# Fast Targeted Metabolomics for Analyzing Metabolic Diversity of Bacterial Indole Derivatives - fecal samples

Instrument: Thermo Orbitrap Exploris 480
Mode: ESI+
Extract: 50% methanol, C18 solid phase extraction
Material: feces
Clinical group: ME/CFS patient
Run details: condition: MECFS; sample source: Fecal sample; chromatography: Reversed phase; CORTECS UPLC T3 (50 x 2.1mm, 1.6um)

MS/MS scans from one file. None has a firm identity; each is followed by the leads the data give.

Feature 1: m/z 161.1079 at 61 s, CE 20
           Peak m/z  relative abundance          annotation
             44.050                  52            C2H6N+
             69.034                  48
             72.045                  37
             73.029                 100
             85.029                  24
             91.055                  34
            105.070                  58             C8H9+
            119.086                  53            C9H11+
            133.065                 125
            133.102                  70
            134.097                  54           C9H12N+
            143.050                  23
            144.081                 958          C10H10N+
            161.108                 999         precursor
Which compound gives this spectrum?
[M+H]+ of C10H12N2; best candidate, uncertain: Tryptamine, NCCc1c[nH]c2ccccc12. Class: Indoles and derivatives.
Candidates for C10H12N2 [M+H]+, with the chance of each: Tryptamine, NCCc1c[nH]c2ccccc12 65%; not listed 35%

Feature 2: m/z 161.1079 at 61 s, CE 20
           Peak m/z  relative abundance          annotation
             44.050                  41            C2H6N+
             69.034                  35
             72.045                  51
             73.029                  78
             91.055                  29             C7H7+
            105.070                  71             C8H9+
            113.071                  26
            119.086                  42            C9H11+
            133.065                 135
            133.102                  73
            134.097                  40           C9H12N+
            143.050                  27
            144.081                 682          C10H10N+
            161.108                 999         precursor
What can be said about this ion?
Likely formula C10H12N2 ([M+H]+, ion C10H13N2+).

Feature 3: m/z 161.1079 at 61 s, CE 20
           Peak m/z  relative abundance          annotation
             44.050                  55            C2H6N+
             69.034                  57
             73.029                  75
             87.044                  20
             91.055                  24             C7H7+
            105.070                  56             C8H9+
            119.086                  35            C9H11+
            133.065                  90
            133.077                  19
            133.101                  58
            134.097                  21           C9H12N+
            143.049                  20
            144.081                 485          C10H10N+
            161.108                 999         precursor
Best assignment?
Likely formula C10H12N2 ([M+H]+, ion C10H13N2+).
